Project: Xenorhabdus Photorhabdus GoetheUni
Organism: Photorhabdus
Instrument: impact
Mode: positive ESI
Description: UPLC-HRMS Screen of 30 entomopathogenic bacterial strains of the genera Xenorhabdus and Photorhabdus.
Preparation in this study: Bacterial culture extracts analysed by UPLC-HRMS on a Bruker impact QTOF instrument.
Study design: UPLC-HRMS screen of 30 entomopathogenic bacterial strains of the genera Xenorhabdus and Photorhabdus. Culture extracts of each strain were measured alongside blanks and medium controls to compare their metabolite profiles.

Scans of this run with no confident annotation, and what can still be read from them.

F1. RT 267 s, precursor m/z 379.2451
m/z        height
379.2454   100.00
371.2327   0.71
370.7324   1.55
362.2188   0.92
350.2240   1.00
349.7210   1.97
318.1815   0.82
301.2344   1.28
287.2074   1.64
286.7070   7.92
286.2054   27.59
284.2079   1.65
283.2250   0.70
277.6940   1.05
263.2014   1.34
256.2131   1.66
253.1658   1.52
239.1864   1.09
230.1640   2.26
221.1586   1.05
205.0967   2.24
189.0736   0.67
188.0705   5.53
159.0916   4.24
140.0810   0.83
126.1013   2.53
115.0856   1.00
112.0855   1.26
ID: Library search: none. No confident formula.

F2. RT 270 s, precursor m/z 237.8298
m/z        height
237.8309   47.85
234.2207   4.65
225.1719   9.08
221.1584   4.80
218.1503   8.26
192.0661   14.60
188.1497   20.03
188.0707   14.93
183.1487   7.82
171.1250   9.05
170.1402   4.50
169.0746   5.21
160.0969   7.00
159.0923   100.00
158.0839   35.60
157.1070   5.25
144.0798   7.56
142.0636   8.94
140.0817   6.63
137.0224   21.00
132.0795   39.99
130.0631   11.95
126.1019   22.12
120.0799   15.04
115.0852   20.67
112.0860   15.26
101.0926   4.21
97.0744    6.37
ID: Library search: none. No confident formula.

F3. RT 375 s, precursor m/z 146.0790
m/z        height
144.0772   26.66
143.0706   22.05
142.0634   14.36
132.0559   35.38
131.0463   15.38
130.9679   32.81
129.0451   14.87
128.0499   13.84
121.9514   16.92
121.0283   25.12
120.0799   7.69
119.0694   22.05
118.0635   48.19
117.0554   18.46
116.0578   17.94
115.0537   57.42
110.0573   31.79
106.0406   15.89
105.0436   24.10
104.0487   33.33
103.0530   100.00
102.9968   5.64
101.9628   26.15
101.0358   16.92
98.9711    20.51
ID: Best ion formula, uncertain: C6H12NO3+. A better scan would help confirm this. Some main peaks are unassigned, so the spectrum may be mixed.

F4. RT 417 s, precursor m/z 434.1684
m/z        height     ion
434.1684   100.00     C22H25N3NaO5+ (precursor)
391.1464   4.86
390.1432   20.80
381.1845   2.52
378.7312   2.60
298.1529   8.26
275.1544   2.52
255.1414   2.68
250.1502   2.85
241.1296   22.06
223.1548   3.48
205.0995   2.56       C16H13+
183.1499   5.58
172.1173   2.60
170.0821   5.16
157.0651   3.27       C11H9O+
150.0906   2.85       C9H12NO+
149.0210   5.74
146.0801   3.02       C6H12NO3+
133.0857   2.89
129.1043   3.14
128.0691   11.36      C6H10NO2+
126.0897   2.68       C7H12NO+
120.0802   2.60       C8H10N+
119.0822   2.85
116.0699   6.88       C5H10NO2+
115.0848   4.32       C5H11N2O+
95.0589    2.47
ID: Best ion formula, uncertain: C22H25N3NaO5+. This ion alone may not settle the call. Confidence 0.66.

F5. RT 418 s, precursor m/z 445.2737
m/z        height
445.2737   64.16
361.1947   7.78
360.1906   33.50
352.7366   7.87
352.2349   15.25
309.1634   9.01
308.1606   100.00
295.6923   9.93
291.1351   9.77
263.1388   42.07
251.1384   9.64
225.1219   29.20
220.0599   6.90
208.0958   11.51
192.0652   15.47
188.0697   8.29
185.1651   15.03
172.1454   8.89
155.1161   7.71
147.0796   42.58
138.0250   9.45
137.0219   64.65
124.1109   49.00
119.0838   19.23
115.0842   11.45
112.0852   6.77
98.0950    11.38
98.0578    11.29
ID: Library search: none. No confident formula. Fragments with one fitting formula: 115.0842 C5H11N2O+, 98.0950 C6H12N+.

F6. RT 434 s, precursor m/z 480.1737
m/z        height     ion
480.1738   99.41      C23H27N3NaO7+ (precursor)
459.2300   2.58
440.3283   2.63
436.1465   4.63
413.2191   3.77
333.1456   2.19
331.1466   17.29
330.1421   100.00
308.1580   2.22
286.1182   2.69
233.0916   10.53
229.1550   3.19
225.1639   2.55
194.1226   2.19
188.0885   2.22
188.0696   2.58
187.0867   7.37       C11H11N2O+
174.0251   3.57
173.0204   17.83
157.0656   4.13
133.0847   3.52
120.0786   3.10
116.0686   5.35       C5H10NO2+
103.0757   2.33
ID: Likely formula C23H27N3O7 ([M+Na]+, ion C23H27N3NaO7+). Class: Benzene and substituted derivatives. This ion alone may not settle the call. Confidence 0.88.

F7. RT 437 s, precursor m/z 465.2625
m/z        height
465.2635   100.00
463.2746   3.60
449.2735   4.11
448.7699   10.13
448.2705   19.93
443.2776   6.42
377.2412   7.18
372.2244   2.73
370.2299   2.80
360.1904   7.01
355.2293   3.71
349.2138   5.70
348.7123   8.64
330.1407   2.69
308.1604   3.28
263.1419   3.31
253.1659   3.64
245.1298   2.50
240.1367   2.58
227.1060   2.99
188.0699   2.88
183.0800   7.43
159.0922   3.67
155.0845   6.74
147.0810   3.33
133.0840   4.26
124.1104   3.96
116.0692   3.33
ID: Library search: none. No confident formula. Fragments with one fitting formula: 155.0845 C12H11+, 116.0692 C5H10NO2+.

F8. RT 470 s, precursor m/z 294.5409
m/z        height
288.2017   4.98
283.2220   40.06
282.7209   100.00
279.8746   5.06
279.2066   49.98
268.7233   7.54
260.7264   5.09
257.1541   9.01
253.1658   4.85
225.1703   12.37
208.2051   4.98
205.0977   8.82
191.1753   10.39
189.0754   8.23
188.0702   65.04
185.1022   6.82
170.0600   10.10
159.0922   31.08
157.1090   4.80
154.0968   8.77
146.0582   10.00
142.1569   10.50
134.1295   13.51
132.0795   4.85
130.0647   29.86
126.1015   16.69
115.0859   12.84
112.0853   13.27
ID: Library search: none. No confident formula.

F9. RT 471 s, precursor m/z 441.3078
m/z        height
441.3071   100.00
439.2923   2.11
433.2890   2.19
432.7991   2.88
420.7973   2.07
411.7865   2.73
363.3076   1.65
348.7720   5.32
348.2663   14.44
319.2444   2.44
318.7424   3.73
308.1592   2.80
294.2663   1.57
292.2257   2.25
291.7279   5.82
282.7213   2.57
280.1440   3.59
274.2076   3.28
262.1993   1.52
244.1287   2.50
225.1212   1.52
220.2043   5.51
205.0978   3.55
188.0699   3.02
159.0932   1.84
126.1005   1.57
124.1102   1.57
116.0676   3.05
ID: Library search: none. No confident formula.

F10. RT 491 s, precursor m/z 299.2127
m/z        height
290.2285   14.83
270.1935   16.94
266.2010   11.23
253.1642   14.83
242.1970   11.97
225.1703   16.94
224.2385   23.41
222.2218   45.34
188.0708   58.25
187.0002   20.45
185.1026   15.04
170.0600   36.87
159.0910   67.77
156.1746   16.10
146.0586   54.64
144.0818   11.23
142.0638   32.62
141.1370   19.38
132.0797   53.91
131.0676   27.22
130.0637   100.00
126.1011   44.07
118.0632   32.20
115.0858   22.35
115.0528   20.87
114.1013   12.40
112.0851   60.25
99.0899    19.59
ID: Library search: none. No confident formula. Fragments with one fitting formula: 156.1746 C10H22N+, 141.1370 C8H17N2+, 115.0858 C5H11N2O+, 99.0899 C5H11N2+.

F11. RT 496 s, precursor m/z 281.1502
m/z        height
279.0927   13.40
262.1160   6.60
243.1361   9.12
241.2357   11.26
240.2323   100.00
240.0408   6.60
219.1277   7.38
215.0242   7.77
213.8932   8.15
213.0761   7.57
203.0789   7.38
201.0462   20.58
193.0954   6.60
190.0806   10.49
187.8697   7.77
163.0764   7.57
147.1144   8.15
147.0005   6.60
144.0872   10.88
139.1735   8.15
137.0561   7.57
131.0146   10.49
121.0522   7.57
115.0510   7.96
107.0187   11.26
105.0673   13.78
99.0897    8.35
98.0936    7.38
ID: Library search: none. No confident formula. Fragments with one fitting formula: 99.0897 C5H11N2+.

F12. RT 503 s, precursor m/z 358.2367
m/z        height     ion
358.2377   77.88      C22H32NO3+ (precursor)
356.2197   23.80
313.2378   6.13
313.0869   5.07
312.2324   31.47      C21H30NO+ (loss of CH2O2)
310.2191   4.47
261.1734   3.93
260.1746   9.33
259.1686   100.00     C17H23O2+ (loss of C5H9NO)
258.0315   3.07
256.1701   4.47       C17H22NO+ (loss of C5H10O2)
248.2104   7.00
228.1688   3.93
196.0364   3.27
184.8861   2.93
181.0644   3.27
159.0799   5.07       C11H11O+ (loss of C11H21NO2)
158.0694   2.93
157.0642   13.46      C11H9O+
154.0749   3.67
147.0792   3.27
130.0653   3.20
129.0686   4.27       C10H9+
117.0690   4.00       C9H9+
107.0846   2.87
105.0680   3.93
100.0751   10.13      C5H10NO+
98.0929    6.53
ID: Best ion formula, uncertain: C22H32NO3+. Confidence 0.59.

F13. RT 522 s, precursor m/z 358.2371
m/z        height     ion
358.2378   100.00     C22H32NO3+ (precursor)
356.2215   13.61
348.1193   10.97
347.1107   4.24
313.2351   4.69
312.2342   33.81
310.2089   6.20
309.1653   10.89
308.1541   16.19
298.2193   5.22
260.1780   4.84
259.1690   52.59      C17H23O2+ (loss of C5H9NO)
258.1824   4.54       C17H24NO+ (loss of C5H8O2)
257.1721   5.29
256.1666   11.57      C17H22NO+ (loss of C5H10O2)
232.1590   5.14
169.1024   4.16
155.0809   4.61
150.1218   3.71
150.0178   8.62       C7H4NO3+
137.0212   9.45       C7H5O3+
131.0496   4.31       C9H7O+
129.0672   4.77       C10H9+
129.0522   3.86       C6H9O3+
117.0698   4.08       C9H9+
111.0420   3.71       C6H7O2+
101.0590   6.05       C5H9O2+
98.0939    4.31       C6H12N+
ID: Likely formula C22H31NO3 ([M+H]+, ion C22H32NO3+). A better scan would help confirm this. Confidence 0.82.

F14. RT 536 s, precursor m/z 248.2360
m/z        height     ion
248.2369   70.36      C17H30N+ (precursor)
210.1835   3.84
208.9992   4.39
182.9846   3.53
172.0632   3.92
161.1339   3.53
155.0751   4.23
154.0730   18.03
147.1153   8.00       C11H15+ (loss of C6H15N)
147.0790   4.39
142.0426   5.41
136.1121   4.31       C9H14N+ (loss of C8H16)
135.0774   5.80
130.0652   15.05
128.0627   4.15
124.1112   6.74       C8H14N+ (loss of C9H16)
123.0377   4.07
120.0793   18.73      C8H10N+ (loss of C9H20)
119.0844   22.64      C9H11+ (loss of C8H19N)
118.0614   3.37
111.0777   3.68
107.0844   4.47       C8H11+ (loss of C9H19N)
107.0694   3.84
106.0720   10.03
105.0683   100.00     C8H9+ (loss of C9H21N)
103.0514   15.44      C8H7+ (loss of C9H23N)
98.9731    3.60
97.0276    3.37
ID: Best ion formula, uncertain: C17H30N+. Confidence 0.82.

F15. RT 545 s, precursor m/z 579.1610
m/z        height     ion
252.1014   2.92
235.1545   3.55
191.1273   4.92       C9H19O4+
184.0833   17.80
183.0802   100.00
177.1121   12.79
175.1151   3.62
160.1104   3.89
158.0682   5.40
157.0639   37.72      C11H9O+
156.0883   6.49
155.0847   73.14      C12H11+
153.1018   5.78       C8H13N2O+
153.0683   3.12
147.1000   7.15       C7H15O3+
146.0927   7.82
138.0952   3.75
133.0851   37.33
131.0875   11.00      C7H15S+
131.0691   4.74       C6H11O3+
129.0896   5.36       C7H13O2+
129.0687   5.26       C10H9+
124.0793   12.26
116.0810   4.15
109.0736   13.07      C6H9N2+
103.0728   4.16       C5H11O2+
102.0655   12.85
101.0577   6.23       C5H9O2+
ID: Best ion formula, uncertain: C30H31N2O6S2+. Confidence 0.63.

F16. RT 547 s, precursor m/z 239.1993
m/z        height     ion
239.2003   100.00     C15H27O2+ (precursor)
237.2121   0.92
237.1835   5.73
224.1717   4.12
223.1687   21.85      C14H23O2+ (loss of CH4)
197.1527   1.04       C12H21O2+ (loss of C3H6)
154.0917   1.04
141.0881   0.95       C8H13O2+ (loss of C7H14)
139.0741   0.93       C8H11O2+ (loss of C7H16)
138.0981   0.91
137.0944   1.32       C9H13O+ (loss of C6H14O)
135.0797   2.09
127.0721   1.46
126.0623   1.34
125.0581   2.20       C7H9O2+ (loss of C8H18)
123.0800   1.30       C8H11O+ (loss of C7H16O)
121.0993   2.80       C9H13+ (loss of C6H14O2)
121.0623   1.01       C8H9O+ (loss of C7H18O)
115.0537   1.26
113.0574   8.09       C6H9O2+ (loss of C9H18)
111.0425   21.89      C6H7O2+ (loss of C9H20)
109.0994   2.96       C8H13+ (loss of C7H14O2)
109.0635   2.05       C7H9O+ (loss of C8H18O)
107.0838   3.42       C8H11+ (loss of C7H16O2)
105.0692   1.37       C8H9+ (loss of C7H18O2)
97.0630    5.07       C6H9O+ (loss of C9H18O)
97.0275    2.02       C5H5O2+ (loss of C10H22)
95.0840    4.88       C7H11+ (loss of C8H16O2)
ID: Likely formula C15H26O2 ([M+H]+, ion C15H27O2+). A better scan would help confirm this. Confidence 0.92.

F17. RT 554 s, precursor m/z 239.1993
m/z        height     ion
239.2000   100.00     C15H27O2+ (precursor)
237.1849   4.76
224.1732   2.68
223.1688   19.78      C14H23O2+ (loss of CH4)
197.1541   1.75
140.0808   0.55
139.0749   1.15       C8H11O2+ (loss of C7H16)
137.0948   0.78
135.0797   0.61
127.0741   1.48       C7H11O2+ (loss of C8H16)
125.0585   2.86       C7H9O2+ (loss of C8H18)
123.0788   0.95       C8H11O+ (loss of C7H16O)
121.0998   1.17       C9H13+ (loss of C6H14O2)
121.0636   1.14       C8H9O+ (loss of C7H18O)
113.0581   6.38       C6H9O2+ (loss of C9H18)
112.0460   1.53
111.0782   0.66
111.0425   15.34      C6H7O2+ (loss of C9H20)
109.0997   1.22       C8H13+ (loss of C7H14O2)
109.0627   1.08       C7H9O+ (loss of C8H18O)
107.0843   2.46       C8H11+ (loss of C7H16O2)
105.0679   0.89       C8H9+ (loss of C7H18O2)
97.0632    2.27       C6H9O+ (loss of C9H18O)
97.0266    1.32       C5H5O2+ (loss of C10H22)
95.0835    3.69       C7H11+ (loss of C8H16O2)
95.0473    1.03       C6H7O+ (loss of C9H20O)
ID: Likely formula C15H26O2 ([M+H]+, ion C15H27O2+). A better scan would help confirm this. Confidence 0.92.

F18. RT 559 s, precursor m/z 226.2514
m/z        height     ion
226.2524   75.00      C15H32N+ (precursor)
209.1532   13.28
207.0303   4.77
181.1057   4.49
166.0580   4.58
145.9276   10.57
139.0883   4.68
132.0425   8.70
128.9339   4.49
124.9666   4.12
121.0964   6.55
121.0641   6.83
119.0474   5.24
118.9971   4.86
118.9405   5.33
113.9612   4.40
111.1155   13.00      C8H15+ (loss of C7H17N)
111.0410   5.99
107.0829   4.58
103.9376   4.30
103.0513   5.71
101.9469   4.49
100.9296   4.68
98.1029    9.73
98.0592    4.68
97.0993    100.00     C7H13+ (loss of C8H19N)
97.0737    4.21
95.0831    5.99       C7H11+ (loss of C8H21N)
ID: Best ion formula, uncertain: C15H32N+. Confidence 0.83.

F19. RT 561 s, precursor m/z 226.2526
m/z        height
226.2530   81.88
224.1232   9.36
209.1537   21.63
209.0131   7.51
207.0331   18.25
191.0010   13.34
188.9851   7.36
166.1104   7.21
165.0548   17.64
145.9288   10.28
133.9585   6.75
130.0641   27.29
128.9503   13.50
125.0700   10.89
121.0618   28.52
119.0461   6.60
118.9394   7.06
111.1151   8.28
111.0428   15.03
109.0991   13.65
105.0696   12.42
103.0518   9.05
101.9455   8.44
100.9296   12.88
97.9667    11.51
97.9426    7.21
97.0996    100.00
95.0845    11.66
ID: Best ion formula, uncertain: C15H32N+. A better scan would help confirm this.
